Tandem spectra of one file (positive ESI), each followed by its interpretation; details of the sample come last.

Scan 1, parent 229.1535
strong (>30%): 110.071 113.108 [C6H13N2+] 141.103 [C7H13N2O+ (C4H8O2 lost)] 180.113 181.096 [C9H13N2O2+ (C2H8O lost)]
medium (5-30%): 84.047 85.042 [C3H5N2O+] 86.098 [C5H12N+] 96.083 [C6H10N+] 105.041 110.030 111.056 [C5H7N2O+] 125.073 [C6H9N2O+] 142.104 153.102 [C8H13N2O+ (C3H8O2 lost)] 169.096 [C8H13N2O2+ (C3H8O lost)] 183.114 [C9H15N2O2+ (C2H6O lost)] 198.120
What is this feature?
C11H21N2O3+; most likely C11H20N2O3 as [M+H]+. No structure assigned. Likely class: Carboxylic acids and derivatives. A better scan would help confirm this. Observed at 38 s.

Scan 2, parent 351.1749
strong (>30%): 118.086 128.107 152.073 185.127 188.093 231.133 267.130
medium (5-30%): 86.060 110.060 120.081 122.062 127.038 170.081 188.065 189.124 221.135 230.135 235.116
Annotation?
Mass differences fit C6H10O5 to 189.124. By mass alone: 118.086 C5H12NO2+, 86.060 C4H8NO+. Formula: undetermined. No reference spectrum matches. Observed at 40 s.

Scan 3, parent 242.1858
strong (>30%): 112.076 [C6H10NO+] 113.036 [C4H5N2O2+] 113.108 [C6H13N2+] 141.102 [C7H13N2O+] 142.103 152.143 [C10H18N+ (C2H6N2O2 lost)] 197.164 [C11H21N2O+ (CH3NO lost)] 225.159 [C12H21N2O2+ (NH3 lost)] 226.161
medium (5-30%): 80.054 84.082 [C5H10N+] 86.098 [C5H12N+] 96.079 125.073 [C6H9N2O+] 128.110 129.072 194.124 197.133
Which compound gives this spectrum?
C12H24N3O2+; most likely C12H23N3O2 as [M+H]+. No structure assigned. A better scan would help confirm this. Observed at 45 s.
Ranked candidates for C12H23N3O2 [M+H]+: 3-(4-aminobutyl)-6-(2-methylpropyl)piperazine-2,5-dione, CC(C)CC1NC(=O)C(CCCCN)NC1=O 0.21; 3-(4-aminobutyl)-6-[(2S)-butan-2-yl]piperazine-2,5-dione, CCC(C)C1NC(=O)C(CCCCN)NC1=O (in silico) 0.06; other 0.73

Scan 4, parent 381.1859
strong (>30%): 128.106 [C7H14NO+] 203.052
medium (5-30%): 110.071 114.091 [C6H12NO+] 116.074 118.087 [C5H12NO2+] 120.080 [C8H10N+] 155.118 [C8H15N2O+] 156.080 [C11H10N+] 156.120 158.057 166.085 [C9H12NO2+] 173.130 [C8H17N2O2+] 197.129 [C10H17N2O2+] 203.084 [C11H11N2O2+] 215.136 219.135 [C9H19N2O4+] 261.143 [C11H21N2O5+]
Which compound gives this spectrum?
Tentative composition C15H29N2O9+. The call may need more than this one scan. Observed at 46 s.

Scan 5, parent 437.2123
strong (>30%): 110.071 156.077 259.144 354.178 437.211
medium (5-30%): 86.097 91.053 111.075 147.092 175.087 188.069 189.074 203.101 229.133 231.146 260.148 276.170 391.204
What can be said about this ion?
By mass alone: 86.097 C5H12N+. Tentative formulas, best first: C18H33N2O10+ (score 0.48, explains 93%); C22H33N2O5S+ (score 0.11, explains 96%). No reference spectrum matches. Observed at 50 s.

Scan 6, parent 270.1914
strong (>30%): 183.149 211.143
medium (5-30%): 86.098 [C5H12N+] 98.061 [C5H8NO+] 110.062 [C6H8NO+] 113.108 [C6H13N2+] 135.094 138.127 [C9H16N+] 141.103 [C7H13N2O+] 166.121 184.151 212.146 253.164 [C12H21N4O2+ (NH3 lost)] 270.190
weak (<5%): 108.088 123.088 154.995 254.169
What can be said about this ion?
[M+H]+ of C12H23N5O2; a weak lead is cyclo(L-Leu-Arg), CC(C)CC1NC(=O)C(CCCNC(=N)N)NC1=O or something close to it. Likely class: Carboxylic acids and derivatives. Observed at 50 s.
Ranked candidates for C12H23N5O2 [M+H]+: cyclo(L-Leu-Arg), CC(C)CC1NC(=O)C(CCCNC(=N)N)NC1=O 0.59; CCC(C)C1NC(=O)C(CCCNC(=N)N)NC1=O (in silico) 0.05; other 0.36

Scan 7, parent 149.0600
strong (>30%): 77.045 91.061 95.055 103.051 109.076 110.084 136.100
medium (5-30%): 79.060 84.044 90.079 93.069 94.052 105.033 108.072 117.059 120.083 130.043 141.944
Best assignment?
Tentative composition C9H9O2+. This ion alone may not settle the call. Some main peaks are unassigned, so the spectrum may be mixed. Observed at 50 s.

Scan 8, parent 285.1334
strong (>30%): 110.072 [C5H8N3+] 116.072 [C5H10NO2+] 120.080 [C8H10N+] 212.118 [C13H14N3+ (C2H3NO2 lost)] 285.133 [C15H17N4O2+ (precursor)]
medium (5-30%): 93.046 [C5H5N2+] 111.075 118.066 [C8H8N+] 121.084 127.086 [C6H11N2O+] 130.062 [C4H8N3O2+] 143.116 166.058 188.068 195.091 [C13H11N2+ (C2H6N2O2 lost)] 224.117 [C14H14N3+ (CH3NO2 lost)] 257.140 [C14H17N4O+ (CO lost)] 268.104
Which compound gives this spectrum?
Tentative composition C15H17N4O2+. Observed at 58 s.
Ranked candidates for C15H16N4O2 [M+H]+: CYCLO(-HIS-PHE), O=C1NC(Cc2cnc[nH]2)C(=O)NC1Cc1ccccc1 0.43; other 0.57

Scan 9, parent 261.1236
strong (>30%): 107.050 [C7H7O+] 119.050 [C8H7O+] 136.076 [C8H10NO+] 154.075
medium (5-30%): 91.053 [C7H7+] 97.076 [C5H9N2+] 103.054 [C8H7+] 104.058 108.054 113.071 [C5H9N2O+] 120.083 [C8H10N+] 137.079 147.044 [C9H7O2+] 153.064 155.082 [C7H11N2O2+] 167.082 [C8H11N2O2+ (C6H6O lost)] 175.089 244.165
Best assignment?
[M+H]+ of C14H16N2O3; probably cyclo(tyrosyl-prolyl), O=C1NC(Cc2ccc(O)cc2)C(=O)N2CCCC12 or a near isomer. Likely class: Carboxylic acids and derivatives. Observed at 64 s.
Ranked candidates for C14H16N2O3 [M+H]+: cyclo(tyrosyl-prolyl), O=C1NC(Cc2ccc(O)cc2)C(=O)N2CCCC12 0.78; O=C1NC2CCCN(C2=O)C1Cc1ccc(O)cc1 0.07; O=C1CN2C(=O)C(CCC2Cc2ccc(O)cc2)N1 0.04; other 0.11

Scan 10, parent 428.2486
strong (>30%): 130.049 [C5H8NO3+] 147.077 [C5H11N2O3+] 244.128
medium (5-30%): 86.097 [C5H12N+] 115.084 119.079 157.133 161.981 166.085 169.158 [C11H21O+] 170.080 188.071 [C11H10NO2+] 200.038 227.102 [C10H15N2O4+] 243.122 [C12H19O5+] 245.129 300.023 316.115
Which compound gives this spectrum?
C19H34N5O6+; most likely C19H33N5O6 as [M+H]+. No structure assigned. A better scan would help confirm this. Observed at 70 s.
Ranked candidates for C19H33N5O6 [M+H]+: CCC(C)C(NC(=O)C(C)N)C(=O)N1CCCC1C(=O)NC(CCC(N)=O)C(=O)O (in silico) 0.11; CC(C)CC(NC(=O)C(C)N)C(=O)N1CCCC1C(=O)NC(CCC(N)=O)C(=O)O (in silico) 0.07; other 0.82

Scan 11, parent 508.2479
strong (>30%): 110.072 [C5H8N3+] 227.113 391.204 508.248 [C22H34N7O7+ (precursor)]
medium (5-30%): 111.073 141.067 [C6H9N2O2+] 156.075 166.061 [C7H8N3O2+] 169.060 209.102 209.151 245.133 264.132 419.206 [C19H27N6O5+ (C3H7NO2 lost)] 420.202 [C18H26N7O5+ (C4H8O2 lost)] 437.212 [C19H29N6O6+ (C3H5NO lost)] 482.189 490.237 [C22H32N7O6+ (H2O lost)]
What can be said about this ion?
C22H34N7O7+; most likely C22H33N7O7 as [M+H]+. No structure assigned. Likely class: Polypeptides. A better scan would help confirm this. Observed at 71 s.
Ranked candidates for C22H33N7O7 [M+H]+: CC(C)CC(NC(=O)CNC(=O)C1CCC(=O)N1)C(=O)NC(Cc1cnc[nH]1)C(=O)NC(C)C(=O)O (in silico) 0.10; CCC(C)C(NC(=O)CNC(=O)C1CCC(=O)N1)C(=O)NC(Cc1cnc[nH]1)C(=O)NC(C)C(=O)O (in silico) 0.06; other 0.84

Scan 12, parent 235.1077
strong (>30%): 103.053 [C8H7+] 120.080 [C8H10N+]
medium (5-30%): 71.012 [C3H3O2+] 88.042 91.054 [C7H7+] 98.061 [C5H8NO+] 110.070 110.086 113.041 114.045 124.041 [C6H6NO2+] 129.059 132.080 [C9H10N+] 149.102 161.110 [C10H13N2+ (C2H2O3 lost)] 162.093 [C10H12NO+ (C2H3NO2 lost)] 166.057 175.026
What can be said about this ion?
Tentative composition C12H15N2O3+. Observed at 72 s.
Ranked candidates for C12H14N2O3 [M+H]+: CYCLO(-PHE-SER), O=C1NC(Cc2ccccc2)C(=O)NC1CO 0.14; other 0.86

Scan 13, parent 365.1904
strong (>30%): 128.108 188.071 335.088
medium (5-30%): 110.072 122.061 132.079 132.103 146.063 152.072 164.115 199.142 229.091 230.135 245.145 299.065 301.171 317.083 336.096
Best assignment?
Formula: undetermined. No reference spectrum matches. Observed at 80 s.

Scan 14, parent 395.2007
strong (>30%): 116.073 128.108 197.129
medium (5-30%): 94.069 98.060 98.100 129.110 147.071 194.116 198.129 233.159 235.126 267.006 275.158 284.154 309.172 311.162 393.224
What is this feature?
By mass alone: 116.073 C5H10NO2+. Tentative formulas, best first: C20H31N2O4S+ (score 0.09, explains 78%). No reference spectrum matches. Observed at 85 s.

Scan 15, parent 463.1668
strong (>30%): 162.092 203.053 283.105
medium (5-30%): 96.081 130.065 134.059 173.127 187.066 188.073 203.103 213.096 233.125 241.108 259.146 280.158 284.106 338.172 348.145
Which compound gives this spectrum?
Mass differences fit C6H12O6 to 283.105. Formula: undetermined. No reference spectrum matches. Observed at 95 s.

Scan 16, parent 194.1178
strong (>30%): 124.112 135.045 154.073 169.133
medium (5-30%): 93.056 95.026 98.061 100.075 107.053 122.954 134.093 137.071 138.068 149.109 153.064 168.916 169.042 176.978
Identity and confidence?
C11H16NO2+; most likely C11H15NO2 as [M+H]+. No structure assigned. Some main peaks are unassigned, so the spectrum may be mixed. Observed at 98 s.

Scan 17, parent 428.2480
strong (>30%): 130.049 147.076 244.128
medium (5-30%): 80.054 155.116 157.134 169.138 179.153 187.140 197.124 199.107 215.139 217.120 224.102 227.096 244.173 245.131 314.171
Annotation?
Formula: undetermined. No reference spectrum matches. Observed at 105 s.

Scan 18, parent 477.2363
strong (>30%): 150.056 [C8H8NO2+] 151.060 [C5H11O5+] 168.066 [C8H10NO3+] 229.154 [C11H21N2O3+]
medium (5-30%): 167.089 [C10H15S+] 176.085 [C6H14N3OS+] 214.052 216.058 230.160 235.067 237.126 247.112 256.204 [C13H26N3O2+] 263.062 [C7H11N4O7+] 281.073 [C10H17O7S+] 283.164 378.126 379.128 [C13H23N4O7S+ (C7H14 lost)]
What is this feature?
C20H37N4O7S+; most likely C20H36N4O7S as [M+H]+. No structure assigned. Likely class: Polypeptides. A better scan would help confirm this. Observed at 117 s.
Ranked candidates for C20H36N4O7S [M+H]+: CCC(C)C(NC(=O)C1CCCN1C(=O)C(CCS(C)=O)NC(=O)C(N)C(C)O)C(=O)O (in silico) 0.07; CC(C)CC(NC(=O)C1CCCN1C(=O)C(CCS(C)=O)NC(=O)C(N)C(C)O)C(=O)O (in silico) 0.03; other 0.90

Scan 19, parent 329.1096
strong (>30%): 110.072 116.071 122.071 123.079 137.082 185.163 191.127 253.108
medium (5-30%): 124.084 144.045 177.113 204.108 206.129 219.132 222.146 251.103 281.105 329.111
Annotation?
Mass differences fit CH4S to 281.105. By mass alone: 116.071 C5H10NO2+. Formula: undetermined. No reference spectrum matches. Observed at 138 s.

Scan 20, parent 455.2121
strong (>30%): 215.140 [C10H19N2O3+]
medium (5-30%): 102.056 [C4H8NO2+] 110.069 118.088 [C5H12NO2+] 124.868 147.048 165.957 167.082 [C8H11N2O2+] 169.132 [C9H17N2O+] 170.139 171.150 [C9H19N2O+] 195.075 205.171 [C13H21N2+] 216.141 241.083 [C10H13N2O5+] 245.114 [C10H17N2O5+] 262.163 [C19H20N+] 338.133 [C15H20N3O6+]
What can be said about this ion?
C20H31N4O8+; most likely C20H30N4O8 as [M+H]+. No structure assigned. A better scan would help confirm this. Observed at 150 s.
Ranked candidates for C20H30N4O8 [M+H]+: CC(C)C(NC(=O)C1CCCN1C(=O)C(CCC(=O)O)NC(=O)C1CCC(=O)N1)C(=O)O (in silico) 0.13; other 0.87

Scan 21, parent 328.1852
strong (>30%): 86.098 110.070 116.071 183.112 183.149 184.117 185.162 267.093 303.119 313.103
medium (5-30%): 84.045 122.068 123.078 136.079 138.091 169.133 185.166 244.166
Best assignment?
By mass alone: 116.071 C5H10NO2+, 86.098 C5H12N+, 84.045 C4H6NO+. Formula: undetermined. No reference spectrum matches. Observed at 210 s.

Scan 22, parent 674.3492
strong (>30%): 244.129
medium (5-30%): 147.076 [C5H11N2O3+] 233.128 [C13H17N2O2+] 245.131 261.121 268.164 504.244 505.248
weak (<5%): 227.103 407.191
Identity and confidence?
[M+H]+ of C32H47N7O9; a weak lead is CC(N)C(=O)NC(C(=O)N1CCCC1C(=O)NC(Cc1ccc(O)cc1)C(=O)N1CCCC1C(=O)NC(CCC(N)=O)C(=O)O)C(C)C or something close to it. Observed at 221 s.
Ranked candidates for C32H47N7O9 [M+H]+: CC(N)C(=O)NC(C(=O)N1CCCC1C(=O)NC(Cc1ccc(O)cc1)C(=O)N1CCCC1C(=O)NC(CCC(N)=O)C(=O)O)C(C)C 0.51; other 0.49

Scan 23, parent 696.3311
strong (>30%): 696.331 [C32H47N7NaO9+ (precursor)]
medium (5-30%): 244.127 568.271 569.276 651.308 [C31H44N6NaO8+ (CH3NO lost)] 679.297
weak (<5%): 169.138 183.147 [C8H20N2NaO+] 211.142 215.142 314.167 385.237 419.188 526.240 549.286 622.026 652.319 680.305 [C31H43N7NaO9+ (CH4 lost)]
Identity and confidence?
C32H47N7NaO9+; most likely C32H47N7O9 as [M+Na]+. No structure assigned. This ion alone may not settle the call. Observed at 226 s.

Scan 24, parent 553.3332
strong (>30%): 244.129
medium (5-30%): 147.076 [C5H11N2O3+] 183.149 [C10H19N2O+] 211.144 227.102 245.123 553.331 [C26H45N6O7+ (precursor)]
Best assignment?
[M+H]+ of C26H44N6O7; a weak lead is CC(C)CC(N)C(=O)N1CCCC1C(=O)NC(C(=O)N1CCCC1C(=O)NC(CCC(N)=O)C(=O)O)C(C)C or something close to it. Observed at 231 s.
Ranked candidates for C26H44N6O7 [M+H]+: CC(C)CC(N)C(=O)N1CCCC1C(=O)NC(C(=O)N1CCCC1C(=O)NC(CCC(N)=O)C(=O)O)C(C)C 0.53; CCC(C)C(N)C(=O)N1CCCC1C(=O)NC(C(=O)N1CCCC1C(=O)NC(CCC(N)=O)C(=O)O)C(C)C (in silico) 0.07; other 0.40

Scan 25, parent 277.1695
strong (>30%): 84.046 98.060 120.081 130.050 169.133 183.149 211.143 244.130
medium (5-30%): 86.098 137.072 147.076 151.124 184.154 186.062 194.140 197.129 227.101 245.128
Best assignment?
By mass alone: 86.098 C5H12N+, 84.046 C4H6NO+. Formula: undetermined. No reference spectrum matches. Observed at 233 s.

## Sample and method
Sample origin: Staphylococcus aureus
MS platform: maxis
Study design: Untargeted metabolomics of two growth media, cation-adjusted Mueller-Hinton broth and RPMI, each with or without Staphylococcus aureus. The design compares culture against medium-only controls in each medium.
Preparation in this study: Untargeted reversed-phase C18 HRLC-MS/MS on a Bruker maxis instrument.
Sample: medium: RPMI
Data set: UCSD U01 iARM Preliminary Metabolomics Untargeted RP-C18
